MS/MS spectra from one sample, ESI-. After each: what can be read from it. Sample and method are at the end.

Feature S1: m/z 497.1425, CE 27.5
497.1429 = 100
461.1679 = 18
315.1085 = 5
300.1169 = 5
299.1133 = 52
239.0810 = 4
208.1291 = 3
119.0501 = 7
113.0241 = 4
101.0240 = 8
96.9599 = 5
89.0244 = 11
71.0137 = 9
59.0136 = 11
Low-mass fragments fit 119.0501 C8H7O-, 113.0241 C5H5O3-, 89.0244 C3H5O3-, 71.0137 C3H3O2-, 59.0136 C2H3O2-. Often a marker: 89.0244 (lactate); isomers are possible.

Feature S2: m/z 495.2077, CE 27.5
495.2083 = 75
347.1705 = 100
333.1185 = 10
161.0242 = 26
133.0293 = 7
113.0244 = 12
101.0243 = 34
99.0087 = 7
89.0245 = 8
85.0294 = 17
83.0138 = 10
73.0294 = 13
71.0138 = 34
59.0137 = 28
Ion C21H35O13-, likely [M-H]- of C21H36O13; structure open. Estimated probability 0.94.

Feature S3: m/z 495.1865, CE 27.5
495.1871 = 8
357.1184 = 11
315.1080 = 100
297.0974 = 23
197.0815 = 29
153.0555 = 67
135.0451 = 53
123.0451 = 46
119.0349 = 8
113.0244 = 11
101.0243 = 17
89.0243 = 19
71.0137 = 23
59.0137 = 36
Composition C24H31O11-; not identified further. Estimated probability 0.97.

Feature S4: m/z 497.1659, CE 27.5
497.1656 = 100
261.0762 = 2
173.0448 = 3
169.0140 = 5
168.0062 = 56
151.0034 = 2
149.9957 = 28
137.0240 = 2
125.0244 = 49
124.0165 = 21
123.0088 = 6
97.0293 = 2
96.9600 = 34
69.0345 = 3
[M-H]- of C23H30O12; probably cypellocarpin A, CC(C)(O)C1CC=C(C(=O)OCC2OC(Oc3cc(C(=O)O)cc(O)c3O)C(O)C(O)C2O)CC1 or a near isomer. Estimated probability 0.79.

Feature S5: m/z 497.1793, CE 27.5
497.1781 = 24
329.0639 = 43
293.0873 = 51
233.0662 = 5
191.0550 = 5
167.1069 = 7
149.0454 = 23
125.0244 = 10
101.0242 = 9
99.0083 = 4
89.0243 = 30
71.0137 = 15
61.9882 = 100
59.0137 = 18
Best ion formula, uncertain: C21H34ClO11-.

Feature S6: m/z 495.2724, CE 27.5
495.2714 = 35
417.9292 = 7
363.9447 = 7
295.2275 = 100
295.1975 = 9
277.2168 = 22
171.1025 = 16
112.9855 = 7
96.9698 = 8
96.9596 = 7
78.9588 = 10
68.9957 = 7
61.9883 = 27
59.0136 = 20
Low-mass fragments fit 59.0136 C2H3O2-.

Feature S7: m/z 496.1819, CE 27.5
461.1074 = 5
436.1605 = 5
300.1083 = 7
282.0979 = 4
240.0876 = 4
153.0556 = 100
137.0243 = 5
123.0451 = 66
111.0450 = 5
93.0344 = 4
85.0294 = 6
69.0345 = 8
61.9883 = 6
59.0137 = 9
Low-mass fragments fit 123.0451 C7H7O2-, 111.0450 C6H7O2-, 85.0294 C4H5O2-, 69.0345 C4H5O-, 59.0137 C2H3O2-.

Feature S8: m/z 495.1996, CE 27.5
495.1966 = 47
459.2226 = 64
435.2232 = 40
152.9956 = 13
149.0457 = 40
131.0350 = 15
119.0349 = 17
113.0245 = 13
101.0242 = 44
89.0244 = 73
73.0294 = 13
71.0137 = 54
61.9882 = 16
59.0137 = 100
Neutral losses: HCl to 459.2226. Low-mass fragments fit 113.0245 C5H5O3-, 101.0242 C4H5O3-, 89.0244 C3H5O3-, 73.0294 C3H5O2-, 71.0137 C3H3O2-, 59.0137 C2H3O2-. Often a marker: 89.0244 (lactate); isomers are possible.

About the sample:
Source given for the study: Osmanthus fragrans
MS platform: Q Exactive
Title: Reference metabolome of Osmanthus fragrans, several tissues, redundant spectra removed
